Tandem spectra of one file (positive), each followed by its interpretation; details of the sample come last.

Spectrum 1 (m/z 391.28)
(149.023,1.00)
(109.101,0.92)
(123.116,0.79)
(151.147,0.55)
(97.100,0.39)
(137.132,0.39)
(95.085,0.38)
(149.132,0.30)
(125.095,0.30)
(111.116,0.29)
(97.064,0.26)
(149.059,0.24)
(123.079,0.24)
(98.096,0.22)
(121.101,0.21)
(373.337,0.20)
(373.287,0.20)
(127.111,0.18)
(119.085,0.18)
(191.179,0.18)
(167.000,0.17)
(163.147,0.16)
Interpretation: By mass alone: 163.147 C12H19+, 151.147 C11H19+, 149.132 C11H17+, 137.132 C10H17+, 123.116 C9H15+, 121.101 C9H13+, 119.085 C9H11+, 111.116 C8H15+, 109.101 C8H13+, 98.096 C6H12N+, 97.100 C7H13+, 95.085 C7H11+. RT 20.4 min.

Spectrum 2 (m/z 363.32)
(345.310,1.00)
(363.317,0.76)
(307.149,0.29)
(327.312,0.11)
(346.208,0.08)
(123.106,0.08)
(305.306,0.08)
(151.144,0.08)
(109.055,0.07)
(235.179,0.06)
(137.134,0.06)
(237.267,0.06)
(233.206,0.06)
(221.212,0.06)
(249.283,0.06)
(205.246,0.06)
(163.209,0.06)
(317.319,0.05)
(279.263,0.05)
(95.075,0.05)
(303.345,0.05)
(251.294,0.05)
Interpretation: Unassigned. RT 20.8 min.

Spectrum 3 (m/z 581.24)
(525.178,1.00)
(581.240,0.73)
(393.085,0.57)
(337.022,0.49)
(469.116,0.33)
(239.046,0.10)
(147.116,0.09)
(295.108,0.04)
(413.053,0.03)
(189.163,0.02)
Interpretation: By mass alone: 147.116 C11H15+. RT 20.2 min.

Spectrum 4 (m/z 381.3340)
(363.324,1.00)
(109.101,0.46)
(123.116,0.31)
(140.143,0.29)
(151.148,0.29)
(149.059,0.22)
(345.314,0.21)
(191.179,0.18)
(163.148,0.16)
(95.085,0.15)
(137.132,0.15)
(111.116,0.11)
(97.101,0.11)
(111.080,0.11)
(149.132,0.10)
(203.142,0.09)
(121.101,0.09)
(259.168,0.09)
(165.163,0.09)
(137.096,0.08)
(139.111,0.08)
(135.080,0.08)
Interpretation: By mass alone: 165.163 C12H21+, 163.148 C12H19+, 151.148 C11H19+, 149.132 C11H17+, 140.143 C9H18N+, 137.132 C10H17+, 123.116 C9H15+, 121.101 C9H13+, 111.116 C8H15+, 109.101 C8H13+, 97.101 C7H13+, 95.085 C7H11+. RT 20.6 min.

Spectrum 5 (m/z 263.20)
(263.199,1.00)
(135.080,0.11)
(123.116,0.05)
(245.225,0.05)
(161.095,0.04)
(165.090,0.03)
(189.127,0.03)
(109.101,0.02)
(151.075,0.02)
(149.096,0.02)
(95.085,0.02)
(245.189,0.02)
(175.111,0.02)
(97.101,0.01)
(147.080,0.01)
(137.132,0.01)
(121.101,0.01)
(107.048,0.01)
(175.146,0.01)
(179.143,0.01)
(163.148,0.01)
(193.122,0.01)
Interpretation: By mass alone: 163.148 C12H19+, 149.096 C10H13O+, 137.132 C10H17+, 123.116 C9H15+, 121.101 C9H13+, 109.101 C8H13+, 97.101 C7H13+, 95.085 C7H11+. RT 20.8 min.

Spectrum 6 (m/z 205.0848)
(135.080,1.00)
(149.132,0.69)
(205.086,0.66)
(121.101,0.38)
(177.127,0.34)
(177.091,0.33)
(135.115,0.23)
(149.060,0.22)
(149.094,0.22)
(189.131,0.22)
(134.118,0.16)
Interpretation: By mass alone: 121.101 C9H13+. RT 20.6 min.

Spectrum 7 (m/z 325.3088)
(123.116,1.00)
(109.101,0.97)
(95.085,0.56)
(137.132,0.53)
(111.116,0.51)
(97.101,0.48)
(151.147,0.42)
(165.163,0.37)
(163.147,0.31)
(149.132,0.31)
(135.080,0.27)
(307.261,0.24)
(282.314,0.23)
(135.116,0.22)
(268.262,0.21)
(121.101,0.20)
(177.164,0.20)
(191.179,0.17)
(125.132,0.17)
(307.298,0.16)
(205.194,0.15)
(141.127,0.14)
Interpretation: By mass alone: 165.163 C12H21+, 151.147 C11H19+, 137.132 C10H17+, 125.132 C9H17+, 123.116 C9H15+, 121.101 C9H13+, 111.116 C8H15+, 109.101 C8H13+, 97.101 C7H13+, 95.085 C7H11+. RT 20.4 min.

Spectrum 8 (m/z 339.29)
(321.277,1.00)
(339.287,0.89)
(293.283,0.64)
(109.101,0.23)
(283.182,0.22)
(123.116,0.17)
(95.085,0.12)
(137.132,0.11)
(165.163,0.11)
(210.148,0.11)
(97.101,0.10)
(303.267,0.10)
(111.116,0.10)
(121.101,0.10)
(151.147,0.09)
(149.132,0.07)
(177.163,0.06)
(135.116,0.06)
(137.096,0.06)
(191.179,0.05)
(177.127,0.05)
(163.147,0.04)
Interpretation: By mass alone: 165.163 C12H21+, 151.147 C11H19+, 149.132 C11H17+, 137.132 C10H17+, 137.096 C9H13O+, 135.116 C10H15+, 123.116 C9H15+, 121.101 C9H13+, 111.116 C8H15+, 109.101 C8H13+, 97.101 C7H13+, 95.085 C7H11+. RT 20.7 min.

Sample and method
Source: Homo sapiens
Acquired on: LTQ Orbitrap Velos
Extract: MPLEx chloroform phase (lipids)
Method: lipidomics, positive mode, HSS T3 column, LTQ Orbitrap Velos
Treatment: icMERS-CoV infection
Material: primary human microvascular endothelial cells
Time: 0 h
Project: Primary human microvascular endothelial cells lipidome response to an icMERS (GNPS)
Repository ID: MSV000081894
